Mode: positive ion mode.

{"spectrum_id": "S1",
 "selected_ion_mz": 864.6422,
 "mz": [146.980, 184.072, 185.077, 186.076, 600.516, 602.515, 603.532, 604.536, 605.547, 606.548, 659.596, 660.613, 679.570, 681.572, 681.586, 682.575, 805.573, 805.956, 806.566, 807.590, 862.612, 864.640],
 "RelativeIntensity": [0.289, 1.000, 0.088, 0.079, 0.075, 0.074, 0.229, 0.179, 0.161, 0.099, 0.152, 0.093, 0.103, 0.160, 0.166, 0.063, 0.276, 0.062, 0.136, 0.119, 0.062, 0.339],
 "label": ["", "C5H15NO4P+", "", "", "", "C38H68NO4+", "C39H71O4+", "C35H75NO4P+", "C39H73O4+", "", "C43H79O4+", "", "", "", "", "", "C47H82O8P+", "", "C46H81NO8P+", "C47H84O8P+", "", "C50H91NO8P+ (precursor)"]}
Annotation: Ion formula probably C50H91NO8P+. It comes off at 13.0 min.

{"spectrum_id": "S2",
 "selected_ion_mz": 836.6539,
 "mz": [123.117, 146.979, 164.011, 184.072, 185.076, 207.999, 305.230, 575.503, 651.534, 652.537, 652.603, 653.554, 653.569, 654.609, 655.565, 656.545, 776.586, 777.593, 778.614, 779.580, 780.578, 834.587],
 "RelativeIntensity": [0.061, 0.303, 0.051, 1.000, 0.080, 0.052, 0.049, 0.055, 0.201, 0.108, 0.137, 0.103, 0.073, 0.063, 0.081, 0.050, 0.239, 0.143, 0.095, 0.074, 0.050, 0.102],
 "label": ["C9H15+", "", "C4H7NO4P+", "C5H15NO4P+", "", "C5H7NO6P+", "", "C37H67O4+", "C36H76O7P+", "C39H75NO4P+", "C44H78NO2+", "", "", "", "C43H75O4+", "", "", "", "C46H85NO6P+", "", "", ""]}
Annotation: Ion formula probably C49H91NO7P+. It comes off at 13.1 min.

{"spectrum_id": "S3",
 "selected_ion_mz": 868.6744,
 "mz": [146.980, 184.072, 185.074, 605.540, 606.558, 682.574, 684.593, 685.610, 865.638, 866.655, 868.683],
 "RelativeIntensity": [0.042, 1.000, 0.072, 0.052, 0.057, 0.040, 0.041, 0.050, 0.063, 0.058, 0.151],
 "label": ["", "C5H15NO4P+", "", "", "C35H77NO4P+", "C37H81NO7P+", "C44H78NO4+", "C45H81O4+", "", "", "C50H95NO8P+ (precursor)"]}
Annotation: Likely formula C50H94NO8P ([M+H]+, ion C50H95NO8P+). Class: Glycerophospholipids. It comes off at 12.9 min.

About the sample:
Source: Homo sapiens
Instrument: maXis
Material: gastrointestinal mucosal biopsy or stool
Method: aqueous extract, maXis
Dataset: Human dataset
Tags: Human, Gastrointestinal tract
MassIVE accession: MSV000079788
